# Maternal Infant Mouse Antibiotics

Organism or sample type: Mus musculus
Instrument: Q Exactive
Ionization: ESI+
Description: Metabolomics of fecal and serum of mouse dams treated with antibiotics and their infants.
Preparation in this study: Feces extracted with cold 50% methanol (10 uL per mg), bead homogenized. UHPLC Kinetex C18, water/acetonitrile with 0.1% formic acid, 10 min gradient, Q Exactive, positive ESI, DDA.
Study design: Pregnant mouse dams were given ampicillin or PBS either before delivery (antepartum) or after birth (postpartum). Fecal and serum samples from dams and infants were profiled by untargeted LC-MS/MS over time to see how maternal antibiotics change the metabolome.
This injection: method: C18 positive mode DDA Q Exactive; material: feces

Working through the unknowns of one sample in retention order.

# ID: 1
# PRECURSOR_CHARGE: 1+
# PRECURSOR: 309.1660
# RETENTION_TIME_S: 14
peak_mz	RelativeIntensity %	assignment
70.066	20	C4H8N+
83.022	20
84.081	100	C5H10N+
122.071	37
128.071	71	C6H10NO2+
129.003	22	CH5O7+
130.087	53	C6H12NO2+
143.019	20	C2H7O7+
143.030	17
161.041	38
170.064	52
188.074	82
189.025	43
203.051	34
213.124	17	C10H17N2O3+
224.933	23
225.124	75	C11H17N2O3+
249.046	53
250.035	21
273.145	32	C12H21N2O5+
291.156	28	C12H23N2O6+
309.166	37	C12H25N2O7+ (precursor)
Call: [M+H]+ of C12H24N2O7; best candidate, uncertain: fructosyl-lysine, NC(CCCCNCC(=O)C(O)C(O)C(O)CO)C(=O)O.
Chance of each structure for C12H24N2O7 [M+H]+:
- 0.56 fructosyl-lysine, NC(CCCCNCC(=O)C(O)C(O)C(O)CO)C(=O)O
- 0.06 NC(CCCCNCC1(O)OCC(O)C(O)C1O)C(=O)O
- 0.05 e-Fructoselysine, NC(CCCCNCC1(O)OC(CO)C(O)C1O)C(=O)O
- 0.33 not listed

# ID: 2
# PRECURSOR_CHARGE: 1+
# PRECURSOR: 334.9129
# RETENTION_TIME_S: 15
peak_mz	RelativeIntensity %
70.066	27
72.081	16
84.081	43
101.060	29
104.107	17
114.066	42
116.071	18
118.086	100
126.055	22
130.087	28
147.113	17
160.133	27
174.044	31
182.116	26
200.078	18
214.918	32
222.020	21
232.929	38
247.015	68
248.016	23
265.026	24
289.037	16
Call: Reads as inorganic or metal-containing ion. This scan alone may not settle the call.

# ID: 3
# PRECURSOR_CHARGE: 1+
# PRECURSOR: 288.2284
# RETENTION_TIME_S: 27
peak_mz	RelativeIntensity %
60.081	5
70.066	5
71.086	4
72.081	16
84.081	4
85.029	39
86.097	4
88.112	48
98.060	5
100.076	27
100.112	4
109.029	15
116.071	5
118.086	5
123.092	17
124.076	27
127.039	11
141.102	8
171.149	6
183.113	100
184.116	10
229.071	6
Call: By mass alone: 171.149 C9H19N2O+, 141.102 C7H13N2O+, 124.076 C7H10NO+, 100.076 C5H10NO+, 98.060 C5H8NO+, 88.112 C5H14N+, 85.029 C4H5O2+, 72.081 C4H10N+, 60.081 C3H10N+. Ranked ion formulas (unconfirmed): C14H30N3O3+, score 0.33. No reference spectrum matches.

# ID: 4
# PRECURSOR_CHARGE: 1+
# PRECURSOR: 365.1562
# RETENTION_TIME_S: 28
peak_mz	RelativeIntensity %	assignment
70.066	15	C4H8N+
84.045	8	C4H6NO+
86.097	11	C5H12N+
88.112	30	C5H14N+
110.071	29
116.071	7	C5H10NO2+
122.071	14
126.055	21	C6H8NO2+
127.087	10	C6H11N2O+
138.055	54	C7H8NO2+
141.102	7	C7H13N2O+
144.048	22
144.066	10	C6H10NO3+
155.082	7	C7H11N2O2+
156.077	19
160.076	100	C10H10NO+
168.066	11	C8H10NO3+
177.103	18	C10H13N2O+
204.077	29
222.088	44
229.155	8	C11H21N2O3+
281.150	10
Call: Best ion formula, uncertain: C14H25N2O9+.

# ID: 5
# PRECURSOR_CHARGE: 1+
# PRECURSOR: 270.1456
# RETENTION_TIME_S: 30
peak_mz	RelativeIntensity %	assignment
70.066	53	C4H8N+
72.081	8	C4H10N+
84.081	7	C5H10N+
110.071	7	C5H8N3+
116.071	11	C5H10NO2+
126.092	4
127.039	5	C6H7O3+
127.087	100	C6H11N2O+
128.071	4
128.090	4
152.071	16	C8H10NO2+
153.041	4
155.082	38	C7H11N2O2+
170.079	5
173.093	4
197.092	44	C9H13N2O3+
203.972	4
224.128	16
226.119	6	C10H16N3O3+
235.108	4	C12H15N2O3+
236.092	3
253.118	4	C12H17N2O4+
Call: Ion C12H20N3O4+, likely [M+H]+ of C12H19N3O4; structure open.
Chance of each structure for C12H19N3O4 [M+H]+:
- 0.39 Gly-Pro-Pro, NCC(=O)N1CCCC1C(=O)N1CCCC1C(=O)O
- 0.13 Pro-Gly-Pro, O=C(NCC(=O)N1CCCC1C(=O)O)C1CCCN1
- 0.48 not listed

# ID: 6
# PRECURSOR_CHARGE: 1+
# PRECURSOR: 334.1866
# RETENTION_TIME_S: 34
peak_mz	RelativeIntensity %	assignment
60.081	28	C3H10N+
67.055	3
70.066	3
81.070	7	C6H9+
84.081	2
85.029	96	C4H5O2+
86.032	5
93.070	2
109.065	17	C7H9O+
111.044	2
113.060	6	C6H9O2+
127.076	6	C7H11O2+
137.060	80	C8H9O2+
138.063	7
144.102	7	C7H14NO2+
155.070	18	C8H11O3+
173.081	18	C8H13O4+
211.097	15
215.092	9	C10H15O5+
239.092	3
257.102	12	C12H17O6+
334.187	100	C15H28NO7+ (precursor)
Call: A weak lead: CAR 8:1;O3, C15H27NO7, [M+H]+.

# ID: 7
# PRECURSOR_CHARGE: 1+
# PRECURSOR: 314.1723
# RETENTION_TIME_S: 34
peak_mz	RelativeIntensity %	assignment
70.066	90	C4H8N+
74.060	16	C3H8NO+
84.081	8	C5H10N+
85.029	7	C4H5O2+
100.076	8	C5H10NO+
105.034	16	C7H5O+
116.071	38	C5H10NO2+
122.027	30
125.060	8	C7H9O2+
127.087	7	C6H11N2O+
149.060	97	C9H9O2+
153.055	100	C8H9O3+
155.082	7	C7H11N2O2+
158.081	7	C7H12NO3+
162.055	13	C9H8NO2+
171.113	64	C8H15N2O2+
172.116	8
195.065	87	C10H11O4+
199.108	43	C9H15N2O3+
213.124	51	C10H17N2O3+
292.048	6
314.174	14	C14H24N3O5+ (precursor)
Call: [M+H]+ of C14H23N3O5; probably Thr-Pro-Pro, CC(O)C(N)C(=O)N1CCCC1C(=O)N1CCCC1C(=O)O or a near isomer. Class: Polypeptides.
Chance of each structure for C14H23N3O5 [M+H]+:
- 0.74 Thr-Pro-Pro, CC(O)C(N)C(=O)N1CCCC1C(=O)N1CCCC1C(=O)O
- 0.26 not listed

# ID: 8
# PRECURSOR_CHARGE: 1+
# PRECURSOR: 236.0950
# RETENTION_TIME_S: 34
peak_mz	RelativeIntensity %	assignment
72.081	17	C4H10N+
100.076	12	C5H10NO+
113.060	13	C6H9O2+
120.081	100	C8H10N+
126.091	9	C7H12NO+
141.055	8	C7H9O3+
146.097	20
159.065	27	C7H11O4+
164.107	10
165.065	12
166.053	10	C5H12NO3S+
172.097	28	C8H14NO3+
174.055	9
174.092	16
174.103	21
192.088	36
192.102	15
218.068	7
218.093	13
219.069	10	C9H15O4S+
220.083	9
236.092	15
Call: Best ion formula, uncertain: C9H18NO4S+.
Chance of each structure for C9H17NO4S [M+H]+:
- 0.12 CCCC(=O)NC(CCS(C)=O)C(=O)O (in silico)
- 0.03 CC(C)C(=O)NC(CCS(C)=O)C(=O)O (in silico)
- 0.85 not listed

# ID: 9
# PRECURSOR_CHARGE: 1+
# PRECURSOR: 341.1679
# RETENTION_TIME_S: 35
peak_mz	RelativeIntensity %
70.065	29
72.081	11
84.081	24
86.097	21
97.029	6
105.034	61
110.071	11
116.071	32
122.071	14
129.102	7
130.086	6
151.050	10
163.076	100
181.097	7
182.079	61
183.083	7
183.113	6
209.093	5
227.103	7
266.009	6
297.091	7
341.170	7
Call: By mass alone: 130.086 C6H12NO2+, 129.102 C6H13N2O+, 122.071 C6H8N3+, 116.071 C5H10NO2+, 110.071 C5H8N3+, 97.029 C5H5O2+, 86.097 C5H12N+, 84.081 C5H10N+, 72.081 C4H10N+, 70.065 C4H8N+. No formula scored well. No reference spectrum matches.

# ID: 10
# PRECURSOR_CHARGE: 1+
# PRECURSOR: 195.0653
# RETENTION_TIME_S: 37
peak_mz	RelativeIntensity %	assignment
58.066	2
91.054	5	C7H7+
96.044	3
111.044	5	C6H7O2+
119.049	16	C8H7O+
121.029	3
125.060	12	C7H9O2+
134.097	2
135.044	5	C8H7O2+
136.076	100
137.060	47	C8H9O2+
140.093	2
147.044	11	C9H7O2+
150.055	2
151.076	2
153.055	43	C8H9O3+
154.058	3
167.034	10	C8H7O4+
168.088	4
178.086	2
179.070	29
195.065	3	C10H11O4+ (precursor)
Call: Ion C10H11O4+, likely [M+H]+ of C10H10O4; structure open.

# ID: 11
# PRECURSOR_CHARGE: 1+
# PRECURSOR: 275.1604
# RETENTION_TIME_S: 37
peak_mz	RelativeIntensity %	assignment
84.081	79	C5H10N+
86.097	46	C5H12N+
91.054	18	C7H7+
100.076	29	C5H10NO+
101.060	23	C5H9O2+
114.055	17	C5H8NO2+
118.086	100	C5H12NO2+
120.081	17	C8H10N+
121.029	36	C7H5O2+
129.102	14	C6H13N2O+
130.086	14	C6H12NO2+
157.134	30	C8H17N2O+
158.118	18	C8H16NO2+
170.118	43	C9H16NO2+
175.087	19	C10H11N2O+
200.985	27
214.108	16	C10H16NO4+
230.103	23	C10H16NO5+
231.135	16	C10H19N2O4+
231.149	19
257.150	28	C12H21N2O4+
259.145	96
Call: Ion C12H23N2O5+, likely [M+H]+ of C12H22N2O5; structure open.

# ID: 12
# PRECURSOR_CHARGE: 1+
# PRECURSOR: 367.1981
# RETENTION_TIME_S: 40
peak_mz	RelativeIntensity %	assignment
70.066	71	C4H8N+
71.069	2
72.081	3
84.081	5	C5H10N+
86.097	3
105.070	4
110.071	15	C5H8N3+
116.071	10	C5H10NO2+
127.087	100	C6H11N2O+
128.090	8
144.009	4
155.082	64	C7H11N2O2+
156.085	3
209.140	8	C10H17N4O+
213.124	53	C10H17N2O3+
214.128	6
223.155	4	C11H19N4O+
224.140	3
237.135	6	C11H17N4O2+
251.151	4
252.135	14	C12H18N3O3+
367.198	6	C17H27N4O5+ (precursor)
Call: [M+H]+ of C17H26N4O5; a weak lead is NCC(=O)N1CCCC1C(=O)N1CCCC1C(=O)N1CCCC1C(=O)O or something close to it. Class: Polypeptides.
Chance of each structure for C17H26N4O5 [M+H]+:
- 0.63 NCC(=O)N1CCCC1C(=O)N1CCCC1C(=O)N1CCCC1C(=O)O
- 0.37 not listed

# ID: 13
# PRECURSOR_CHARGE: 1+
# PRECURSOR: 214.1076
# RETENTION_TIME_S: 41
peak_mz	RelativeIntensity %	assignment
70.066	34	C4H8N+
72.081	52	C4H10N+
76.040	67	C2H6NO2+
85.065	26	C5H9O+
86.097	34	C5H12N+
89.042	42
93.070	70	C7H9+
97.065	50	C6H9O+
100.076	26	C5H10NO+
111.081	32	C7H11O+
125.071	32
133.032	29
136.076	22	C8H10NO+
139.076	32	C8H11O2+
152.071	35	C8H10NO2+
168.102	51	C9H14NO2+
169.061	100
170.081	26	C8H12NO3+
182.081	32	C9H12NO3+
196.097	28	C10H14NO3+
198.077	24	C9H12NO4+
214.108	81	C10H16NO4+ (precursor)
Call: Ion C10H16NO4+, likely [M+H]+ of C10H15NO4; structure open. Class: Carboxylic acids and derivatives.

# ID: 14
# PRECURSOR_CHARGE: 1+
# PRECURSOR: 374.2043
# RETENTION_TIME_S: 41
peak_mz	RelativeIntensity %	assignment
70.066	8	C4H8N+
72.081	10	C4H10N+
84.045	8	C4H6NO+
84.081	8	C5H10N+
85.029	5	C4H5O2+
86.097	23	C5H12N+
87.055	12	C3H7N2O+
115.050	8	C4H7N2O2+
116.071	10	C5H10NO2+
121.065	5	C8H9O+
122.096	4	C8H12N+
129.103	5	C6H13N2O+
130.050	5	C5H8NO3+
132.077	20	C4H10N3O2+
137.060	8	C8H9O2+
163.076	5	C10H11O2+
165.055	100	C9H9O3+
183.065	50	C9H11O4+
209.056	7
226.083	9	C9H12N3O4+
243.109	15	C9H15N4O4+
277.119	5	C14H17N2O4+
Call: Ion C15H28N5O6+, likely [M+H]+ of C15H27N5O6; structure open. This scan alone may not settle the call.
Chance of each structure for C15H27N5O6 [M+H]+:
- 0.07 Asn-Gln-Ile, CCC(C)C(NC(=O)C(CCC(N)=O)NC(=O)C(N)CC(N)=O)C(=O)O
- 0.06 Asn-Gln-Leu, CC(C)CC(NC(=O)C(CCC(N)=O)NC(=O)C(N)CC(N)=O)C(=O)O
- 0.87 not listed

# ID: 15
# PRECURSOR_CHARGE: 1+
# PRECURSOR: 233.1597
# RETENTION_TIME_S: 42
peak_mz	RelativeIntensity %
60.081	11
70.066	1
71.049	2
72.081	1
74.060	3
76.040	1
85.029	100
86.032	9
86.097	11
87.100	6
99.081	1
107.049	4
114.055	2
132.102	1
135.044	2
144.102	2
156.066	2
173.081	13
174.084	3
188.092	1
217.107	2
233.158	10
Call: By mass alone: 86.097 C5H12N+, 60.081 C3H10N+. No formula scored well. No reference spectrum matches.
